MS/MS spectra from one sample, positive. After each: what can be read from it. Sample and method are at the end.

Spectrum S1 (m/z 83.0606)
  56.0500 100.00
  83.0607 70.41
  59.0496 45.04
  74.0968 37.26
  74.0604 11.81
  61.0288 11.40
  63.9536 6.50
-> [M+H]+ of C4H6N2; best candidate, uncertain: Fomepizole, Cc1cn[nH]c1. tR 2.8 min.

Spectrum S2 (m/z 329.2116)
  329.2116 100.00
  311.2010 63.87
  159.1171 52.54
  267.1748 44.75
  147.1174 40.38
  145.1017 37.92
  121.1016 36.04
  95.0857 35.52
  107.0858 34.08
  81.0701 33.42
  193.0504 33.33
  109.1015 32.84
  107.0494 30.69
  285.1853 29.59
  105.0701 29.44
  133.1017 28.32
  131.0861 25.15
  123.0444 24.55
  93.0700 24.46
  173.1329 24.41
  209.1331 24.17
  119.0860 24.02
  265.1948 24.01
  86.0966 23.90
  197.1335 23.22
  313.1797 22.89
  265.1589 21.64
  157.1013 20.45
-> Precursor loses H2O to 311.2010, CH2O2 + H2O to 265.1948. Small ions: 173.1329 C13H17+, 159.1171 C12H15+, 157.1013 C12H13+, 147.1174 C11H15+, 145.1017 C11H13+, 133.1017 C10H13+, 131.0861 C10H11+, 123.0444 C7H7O2+, 121.1016 C9H13+, 119.0860 C9H11+, 109.1015 C8H13+, 107.0858 C8H11+, 107.0494 C7H7O+, 105.0701 C8H9+, 95.0857 C7H11+, 93.0700 C7H9+, 86.0966 C5H12N+, 81.0701 C6H9+. tR 2.8 min.

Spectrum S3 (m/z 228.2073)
  72.0811 100.00 C4H10N+ (loss of C8H16N2O)
  183.1500 54.15 C10H19N2O+ (loss of C2H7N)
  156.1385 49.44 C9H18NO+ (loss of C3H8N2)
  147.1173 42.16
  163.9404 32.32
  147.0809 22.00
  165.1278 21.85
  70.0655 20.59 C4H8N+ (loss of C8H18N2O)
  181.9515 18.76
  81.0701 17.74 C6H9+ (loss of C6H17N3O)
  115.0996 17.53
  116.0710 16.15
  136.0762 16.10
  86.0966 15.86 C5H12N+ (loss of C7H14N2O)
  178.0867 15.81
  213.1125 14.99
  210.1130 12.88
  109.1015 11.74 C8H13+ (loss of C4H13N3O)
  149.0966 11.58
  163.9651 10.92
  100.0758 10.71 C5H10NO+ (loss of C7H16N2)
  150.0916 10.40
  159.0807 10.26
  95.0857 10.20 C7H11+ (loss of C5H15N3O)
  121.1015 9.85 C9H13+ (loss of C3H13N3O)
  196.0976 9.65
  194.1183 9.52
  119.0858 9.51 C9H11+ (loss of C3H15N3O)
-> Ion formula probably C12H26N3O+. This spectrum alone may not be enough to confirm it. tR 2.9 min.

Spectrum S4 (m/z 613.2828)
  462.2678 100.00
  337.2530 60.16
  126.0224 59.77 C2H8NO3S+
  86.0966 56.54 C5H12N+
  463.2713 37.33
  70.0655 36.82 C4H8N+
  480.2785 30.37
  319.2425 26.17
  208.0643 24.43 C7H14NO4S+
  338.2564 18.70
  72.0811 18.59 C4H10N+
  227.1433 18.16 C16H19O+
  209.1334 14.17 C16H17+
  120.0811 11.32 C8H10N+
  199.1488 10.22 C15H19+
  213.1647 8.83 C16H21+
  159.1173 8.31 C12H15+
  481.2813 7.81
  110.0715 7.62
  227.1800 7.26 C17H23+
  498.2891 7.02
  320.2457 6.63
  136.0763 6.41 C8H10NO+
  241.1951 6.38 C18H25+
  229.1573 6.00
  215.1397 5.91 C10H19N2O3+
  265.0698 5.43 C17H13OS+
  119.0859 5.24 C9H11+
-> [M+NH4]+ of C26H45NO10S2; a weak lead is 3-Sulfocholyltaurine, CC(CCC(=O)NCCS(=O)(=O)O)C1CCC2C3C(O)CC4CC(OS(=O)(=O)O)CCC4(C)C3CC(O)C12C or something close to it. Likely class: Steroids and steroid derivatives. tR 2.7 min.
Chance of each structure for C26H45NO10S2 [M+NH4]+: 0.31 3-Sulfocholyltaurine, CC(CCC(=O)NCCS(=O)(=O)O)C1CCC2C3C(O)CC4CC(OS(=O)(=O)O)CCC4(C)C3CC(O)C12C; 0.04 CC(CCC(=O)NCCS(=O)(=O)O)C1CCC2C3C(OS(=O)(=O)O)CC4CC(O)CCC4(C)C3CC(O)C12C; 0.65 not listed

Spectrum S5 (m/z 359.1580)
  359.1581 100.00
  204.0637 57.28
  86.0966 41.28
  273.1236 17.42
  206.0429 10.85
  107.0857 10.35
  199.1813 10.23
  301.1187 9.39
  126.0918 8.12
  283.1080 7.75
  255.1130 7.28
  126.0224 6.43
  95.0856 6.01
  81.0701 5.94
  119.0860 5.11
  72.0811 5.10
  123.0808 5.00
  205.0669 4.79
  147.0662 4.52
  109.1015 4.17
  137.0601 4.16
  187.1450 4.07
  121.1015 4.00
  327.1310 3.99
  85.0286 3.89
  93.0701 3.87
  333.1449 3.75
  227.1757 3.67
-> Likely metal adduct ion. tR 2.8 min.

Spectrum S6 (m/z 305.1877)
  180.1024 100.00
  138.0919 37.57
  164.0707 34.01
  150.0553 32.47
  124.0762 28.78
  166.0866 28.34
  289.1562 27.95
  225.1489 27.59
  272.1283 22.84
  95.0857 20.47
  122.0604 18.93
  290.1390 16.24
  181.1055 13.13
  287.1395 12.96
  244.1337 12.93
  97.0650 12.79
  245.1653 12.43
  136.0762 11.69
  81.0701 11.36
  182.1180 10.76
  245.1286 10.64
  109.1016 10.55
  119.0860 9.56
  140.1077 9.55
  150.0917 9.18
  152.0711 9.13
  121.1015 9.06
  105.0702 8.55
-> Small ions: 152.0711 C8H10NO2+, 150.0917 C9H12NO+, 140.1077 C8H14NO+, 138.0919 C8H12NO+, 136.0762 C8H10NO+, 124.0762 C7H10NO+, 122.0604 C7H8NO+, 121.1015 C9H13+, 119.0860 C9H11+, 109.1016 C8H13+, 105.0702 C8H9+, 97.0650 C6H9O+, 95.0857 C7H11+, 81.0701 C6H9+. tR 2.9 min.

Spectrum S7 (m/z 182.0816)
  164.0708 100.00 C9H10NO2+ (loss of H2O)
  136.0763 83.59 C8H10NO+ (loss of CH2O2)
  113.9640 43.14
  72.9374 20.04
  131.9748 17.66
  159.9693 14.49
  141.9590 12.30
  165.0742 10.51
  90.9478 9.67
  137.0796 7.80
  166.0866 5.83
  138.0919 4.89 C8H12NO+ (loss of CO2)
  148.9773 4.27
  182.0816 2.96 C9H12NO3+ precursor
  123.0445 2.88
  142.0503 2.87
  154.9905 2.70
  56.9427 2.57
  142.1231 2.36
  130.9668 2.18
  108.9587 2.08
-> Ion C9H12NO3+, likely [M+H]+ of C9H11NO3; structure open. tR 2.8 min.

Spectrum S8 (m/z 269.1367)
  269.1363 100.00 C12H22NaO5+ precursor
  119.0859 25.10 C9H11+ (loss of C3H11NaO5)
  205.1593 16.46
  135.1173 14.98 C10H15+ (loss of C2H7NaO5)
  109.1016 14.04 C8H13+ (loss of C4H9NaO5)
  223.1696 13.61
  95.0857 12.65 C7H11+ (loss of C5H11NaO5)
  153.1277 11.77 C10H17O+ (loss of C2H5NaO4)
  71.0495 11.41 C4H7O+ (loss of C8H15NaO4)
  93.0700 11.32 C7H9+ (loss of C5H13NaO5)
  147.0809 11.32 C10H11O+ (loss of C2H11NaO4)
  145.1017 11.24 C11H13+ (loss of CH9NaO5)
  81.0701 10.71 C6H9+ (loss of C6H13NaO5)
  211.0755 10.22
  187.1487 9.58
  107.0858 9.17 C8H11+ (loss of C4H11NaO5)
  133.1017 8.69 C10H13+ (loss of C2H9NaO5)
  137.0604 8.66 C8H9O2+ (loss of C4H13NaO3)
  165.0702 8.00
  183.0813 7.95
  121.1017 7.61 C9H13+ (loss of C3H9NaO5)
  233.1541 7.40
  137.0966 7.30 C9H13O+ (loss of C3H9NaO4)
  125.0965 6.56 C8H13O+ (loss of C4H9NaO4)
  147.1172 6.17 C11H15+ (loss of CH7NaO5)
  131.0862 6.03 C10H11+ (loss of C2H11NaO5)
  163.1117 5.95 C11H15O+ (loss of CH7NaO4)
  91.0544 5.81 C7H7+ (loss of C5H15NaO5)
-> Ion formula probably C12H22NaO5+. tR 2.8 min.

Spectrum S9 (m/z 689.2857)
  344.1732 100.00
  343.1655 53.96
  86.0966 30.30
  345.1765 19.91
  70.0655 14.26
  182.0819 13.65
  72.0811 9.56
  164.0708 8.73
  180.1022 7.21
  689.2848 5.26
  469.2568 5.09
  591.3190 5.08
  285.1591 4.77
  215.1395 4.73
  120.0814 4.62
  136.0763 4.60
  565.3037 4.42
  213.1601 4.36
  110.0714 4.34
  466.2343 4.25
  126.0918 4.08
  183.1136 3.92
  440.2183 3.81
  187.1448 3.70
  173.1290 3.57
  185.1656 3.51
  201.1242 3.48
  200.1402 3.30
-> Small ions: 86.0966 C5H12N+, 72.0811 C4H10N+, 70.0655 C4H8N+. tR 2.8 min.

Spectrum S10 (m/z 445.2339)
  250.1440 100.00 C14H20NO3+ (loss of C10H13NO3)
  267.1705 76.56 C14H23N2O3+ (loss of C10H10O3)
  72.0811 66.50 C4H10N+
  137.0602 52.59 C8H9O2+
  445.2337 20.89 C24H33N2O6+ precursor
  179.0706 17.07 C10H11O3+
  251.1474 15.95
  86.0966 14.00 C5H12N+
  268.1741 12.10
  249.1600 5.91 C14H21N2O2+ (loss of C10H12O4)
  89.0598 4.31
  138.0635 3.68
  120.0811 3.52
  73.0845 2.87
  173.1286 2.84
  70.0654 2.67
  133.0863 2.39
  89.1074 2.15
-> [M+H]+ of C24H32N2O6; best candidate, uncertain: JBIR-94, COc1cc(CCC(=O)NCCCCNC(=O)CCc2ccc(O)c(OC)c2)ccc1O. Likely class: Phenols. tR 2.8 min.
Chance of each structure for C24H32N2O6 [M+H]+: 0.69 JBIR-94, COc1cc(CCC(=O)NCCCCNC(=O)CCc2ccc(O)c(OC)c2)ccc1O; 0.31 not listed

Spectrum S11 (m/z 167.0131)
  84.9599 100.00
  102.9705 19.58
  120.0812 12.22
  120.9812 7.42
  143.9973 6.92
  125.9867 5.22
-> Reads as calcium adduct ion (CaC5H7N2O2+). tR 2.7 min.

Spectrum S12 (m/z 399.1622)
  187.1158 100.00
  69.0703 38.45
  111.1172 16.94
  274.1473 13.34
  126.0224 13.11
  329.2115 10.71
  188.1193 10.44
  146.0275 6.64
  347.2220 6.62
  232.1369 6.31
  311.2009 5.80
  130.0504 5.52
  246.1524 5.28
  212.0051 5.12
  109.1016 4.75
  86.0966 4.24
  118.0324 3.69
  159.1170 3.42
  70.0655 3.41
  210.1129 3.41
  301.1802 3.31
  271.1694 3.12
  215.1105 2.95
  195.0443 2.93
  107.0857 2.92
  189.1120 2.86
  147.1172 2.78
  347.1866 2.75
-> Small ions: 130.0504 C5H8NO3+, 111.1172 C8H15+, 69.0703 C5H9+. tR 2.8 min.

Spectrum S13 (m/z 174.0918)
  174.0919 100.00 C11H12NO+ precursor
  146.0605 41.26 C9H8NO+ (loss of C2H4)
  130.0657 10.94 C9H8N+ (loss of C2H4O)
  88.0217 8.47
  86.0966 6.85
  130.0327 6.32
  147.0638 4.20
  132.1024 1.74
  125.0030 1.56
  145.0527 1.55
  118.0654 1.43
  70.0654 1.14
  91.0543 1.04
  119.0860 0.95
-> Ion formula probably C11H12NO+. This spectrum alone may not be enough to confirm it. tR 2.8 min.

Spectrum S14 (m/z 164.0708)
  136.0763 100.00 C8H10NO+ (loss of CO)
  120.0812 30.03 C8H10N+ (loss of CO2)
  164.0709 26.22 C9H10NO2+ precursor
  137.0796 9.42
  100.0245 6.64
  142.9675 5.45
  124.0398 4.91 C6H6NO2+ (loss of C3H4)
  123.0446 4.12 C7H7O2+ (loss of C2H3N)
  147.1173 4.06
  91.0543 3.61
  93.0700 3.34
  119.0859 3.33
  140.0713 3.33
  124.0875 3.32
  95.0493 2.69
  105.0701 2.68
  83.0605 2.51
  81.0701 2.50
  118.0353 2.26
  131.0497 2.15
  107.0858 2.10
  95.0856 2.08
-> [M+H-H2O]+ of C9H11NO3; best candidate, uncertain: Tyrosine, NC(Cc1ccc(O)cc1)C(=O)O. tR 2.8 min.
Chance of each structure for C9H11NO3 [M+H-H2O]+: 0.66 Tyrosine, NC(Cc1ccc(O)cc1)C(=O)O; 0.34 not listed

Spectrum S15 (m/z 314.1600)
  126.0918 100.00 C7H12NO+ (loss of C8H12O5)
  83.0857 31.15 C6H11+
  297.2216 24.55
  236.1283 18.55 C13H18NO3+ (loss of C2H6O3)
  55.0548 16.42 C4H7+
  314.1602 11.93 C15H24NO6+ precursor
  278.1389 10.68 C15H20NO4+ (loss of 2 H2O)
  296.1496 10.16 C15H22NO5+ (loss of H2O)
  127.0951 8.04
  171.1173 6.66 C13H15+ (loss of C2H9NO6)
  250.1440 5.46 C14H20NO3+ (loss of CH2O2 + H2O)
  196.1340 5.27 C11H18NO2+ (loss of C4H6O4)
  107.0857 5.04 C8H11+
  86.0965 4.72 C5H12N+
  145.1015 3.67
  147.0808 3.61
  173.1329 3.57
  95.0857 3.47
  269.1902 3.46
  105.0700 3.24
  109.1016 3.16
  168.1387 3.07
  133.1016 2.82
  275.1647 2.79
  81.0700 2.79
  208.1342 2.78
  119.0859 2.73
  159.1171 2.71
-> Composition C15H24NO6+; not identified further. This scan alone may not settle the call. tR 2.8 min.

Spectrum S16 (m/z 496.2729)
  126.0224 100.00 C2H8NO3S+
  353.2479 35.67 C24H33O2+ (loss of C2H9NO4S)
  208.0644 29.93 C7H14NO4S+
  335.2373 22.25 C24H31O+ (loss of C2H11NO5S)
  478.2628 21.81 C26H40NO5S+ (loss of H2O)
  229.1591 17.96 C16H21O+
  243.1747 15.73 C17H23O+
  133.1017 13.28 C10H13+
  337.2529 13.01 C24H33O+ (loss of C2H9NO5S)
  211.1487 12.79 C16H19+
  119.0860 11.21 C9H11+
  225.1639 11.10 C17H21+
  354.2515 10.33
  86.0966 10.22 C5H12N+
  123.0808 8.98 C8H11O+
  479.2662 8.61
  336.2404 7.32
  462.2685 7.26
  147.1174 7.13 C11H15+
  199.1489 6.92 C15H19+
  159.1171 6.79 C12H15+
  107.0858 6.70 C8H11+
  95.0857 6.07 C7H11+
  70.0655 5.90 C4H8N+
  175.1123 5.70 C12H15O+
  109.1016 5.66 C8H13+
  213.1645 5.61 C16H21+
  145.1016 5.45 C11H13+
-> [M+H-H2O]+ of C26H43NO7S; a weak lead is CC(CCC(=O)NCCS(=O)(=O)O)C1CCC2C3C(O)CC4CC(=O)CCC4(C)C3CC(O)C12C or something close to it. Likely class: Steroids and steroid derivatives. tR 2.8 min.
Chance of each structure: 0.10 CC(CCC(=O)NCCS(=O)(=O)O)C1CCC2C3CCC4CC(=O)CCC4(C)C3=CC(O)C12C as [M+H]+ (in silico); 0.09 CC(CCC(=O)NCCS(=O)(=O)O)C1CCC2C3C(O)CC4CC(=O)CCC4(C)C3CC(O)C12C as [M+H-H2O]+; 0.81 not listed

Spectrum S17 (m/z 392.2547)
  86.0966 100.00 C5H12N+
  199.1814 35.35 C11H23N2O+ (loss of C10H11NO3)
  120.0812 16.15 C8H10N+
  249.1852 13.61 C16H25O2+ (loss of C5H9N3O2)
  126.0225 13.02
  227.1758 10.26 C12H23N2O2+ (loss of C9H11NO2)
  233.1652 7.35 C14H21N2O+ (loss of C7H13NO3)
  374.2000 6.96
  121.1016 6.56 C9H13+
  151.1122 5.93 C10H15O+
  279.1708 4.96 C15H23N2O3+ (loss of C6H11NO)
  110.0716 4.81 C5H8N3+
  87.1000 4.62
  133.1017 4.43 C10H13+
  95.0857 3.98
  81.0701 3.87
  200.1849 3.55
  107.0858 3.42
  149.0237 3.35
  69.0704 3.31
  70.0655 3.23
  179.1073 3.22
  93.0701 2.83
  119.0860 2.80
  166.0865 2.76
  250.1886 2.75
  182.0566 2.63
  261.1599 2.34
-> [M+H]+ of C21H33N3O4; a weak lead is Leu-Leu-Phe, CC(C)CC(N)C(=O)NC(CC(C)C)C(=O)NC(Cc1ccccc1)C(=O)O or something close to it. Likely class: Polypeptides. tR 2.7 min.
Chance of each structure for C21H33N3O4 [M+H]+: 0.15 Leu-Leu-Phe, CC(C)CC(N)C(=O)NC(CC(C)C)C(=O)NC(Cc1ccccc1)C(=O)O; 0.03 Leu-Ile-Phe, CCC(C)C(NC(=O)C(N)CC(C)C)C(=O)NC(Cc1ccccc1)C(=O)O; 0.82 not listed

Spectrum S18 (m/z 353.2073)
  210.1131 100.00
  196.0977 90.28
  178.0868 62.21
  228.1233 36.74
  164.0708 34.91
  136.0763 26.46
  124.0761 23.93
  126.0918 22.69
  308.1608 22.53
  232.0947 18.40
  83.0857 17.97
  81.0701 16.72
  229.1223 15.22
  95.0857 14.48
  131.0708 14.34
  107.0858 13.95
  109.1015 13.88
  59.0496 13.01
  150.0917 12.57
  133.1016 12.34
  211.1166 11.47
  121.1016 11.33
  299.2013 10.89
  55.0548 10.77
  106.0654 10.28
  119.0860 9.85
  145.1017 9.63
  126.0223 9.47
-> Small ions: 150.0917 C9H12NO+, 145.1017 C11H13+, 136.0763 C8H10NO+, 133.1016 C10H13+, 131.0708 C6H11O3+, 126.0918 C7H12NO+, 124.0761 C7H10NO+, 121.1016 C9H13+, 119.0860 C9H11+, 109.1015 C8H13+, 107.0858 C8H11+, 106.0654 C7H8N+, 95.0857 C7H11+, 83.0857 C6H11+, 81.0701 C6H9+, 59.0496 C3H7O+, 55.0548 C4H7+. Ranked ion formulas (unconfirmed): C18H29N2O5+ 0.50. tR 2.8 min.

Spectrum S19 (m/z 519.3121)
  126.0224 100.00 C2H8NO3S+
  466.2626 49.00 C25H40NO5S+ (loss of 2 H2O + NH3)
  323.2373 30.03
  448.2521 18.35 C25H38NO4S+ (loss of H9NO3)
  86.0966 16.17 C5H12N+
  467.2661 15.10
  281.2267 14.47 C21H29+
  341.2479 11.50 C23H33O2+ (loss of C2H14N2O5S)
  305.2267 10.40
  159.1170 9.59 C12H15+
  161.1327 8.37 C12H17+
  324.2408 7.38
  199.1488 6.59 C15H19+
  449.2558 6.20
  295.2422 5.94 C22H31+
  95.0857 5.92 C7H11+
  147.1174 5.29 C11H15+
  173.1333 4.99 C13H17+
  484.2741 4.99 C25H42NO6S+ (loss of H2O + NH3)
  109.1015 4.86 C8H13+
  299.2376 4.84
  185.1333 4.39 C14H17+
  145.1017 4.39 C11H13+
  175.1486 4.26 C13H19+
  121.1015 4.20 C9H13+
  342.2512 4.12
  133.1017 4.02 C10H13+
  279.2109 3.86
-> Ion C25H47N2O7S+, likely [M+NH4]+ of C25H43NO7S; structure open. Likely class: Steroids and steroid derivatives. tR 2.7 min.
Chance of each structure for C25H43NO7S [M+NH4]+: 0.10 CC(CC(=O)NCCS(=O)(=O)O)C1CCC2C3C(O)C(O)C4CC(O)CCC4(C)C3CCC12C (in silico); 0.08 CC(CC(=O)NCCS(=O)(=O)O)C1CCC2C3C(O)CC4CC(O)CCC4(C)C3CC(O)C12C; 0.82 not listed

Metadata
Source: Mus musculus
Mass spectrometer: Q Exactive
Sample metadata: material: feces
Project: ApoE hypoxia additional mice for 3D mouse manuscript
Keywords: bile acids, murine
Accession: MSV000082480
